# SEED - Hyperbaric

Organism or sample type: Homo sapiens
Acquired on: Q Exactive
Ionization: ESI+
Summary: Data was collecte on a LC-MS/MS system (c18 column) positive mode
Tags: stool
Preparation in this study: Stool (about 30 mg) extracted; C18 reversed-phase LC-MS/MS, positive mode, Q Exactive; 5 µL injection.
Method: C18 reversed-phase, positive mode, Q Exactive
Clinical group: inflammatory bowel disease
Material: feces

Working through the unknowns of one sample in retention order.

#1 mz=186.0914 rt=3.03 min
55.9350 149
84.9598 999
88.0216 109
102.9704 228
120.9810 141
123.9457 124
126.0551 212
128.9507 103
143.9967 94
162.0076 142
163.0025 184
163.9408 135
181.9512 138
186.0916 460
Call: Best ion formula, uncertain: C12H12NO+. Another ion of the same compound would help confirm this. Much of the strong signal is not assigned to this ion.

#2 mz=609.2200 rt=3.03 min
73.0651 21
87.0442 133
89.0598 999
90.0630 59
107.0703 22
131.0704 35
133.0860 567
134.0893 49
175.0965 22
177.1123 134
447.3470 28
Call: By mass alone: 133.0860 C6H13O3+, 89.0598 C4H9O2+, 87.0442 C4H7O2+. Commonly read as 133.0860 (polyethylene glycol unit), 89.0598 (polyethylene glycol unit), though other structures fit.

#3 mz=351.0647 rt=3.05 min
70.0655 316 C4H8N+
72.0811 93
84.0810 84 C5H10N+
86.0965 190
88.0758 147
90.9767 111
116.0705 80 C5H10NO2+
120.0810 223 C8H10N+
208.0066 999 C9H6NO3S+
254.0117 73 C10H8NO5S+ loss of C5H7NO
287.0482 98 C14H11N2O3S+ loss of CH2O2 + H2O
305.0583 276 C14H13N2O4S+ loss of CH2O2
333.0547 133 C15H13N2O5S+ loss of H2O
351.0656 352 C15H15N2O6S+ precursor
Call: Best ion formula, uncertain: C15H15N2O6S+.
Ranked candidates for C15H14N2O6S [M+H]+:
23% 2-[(4-nitrophenyl)sulfonylamino]-3-phenylpropanoic acid, O=C(O)C(Cc1ccccc1)NS(=O)(=O)c1ccc([N+](=O)[O-])cc1
77% something else
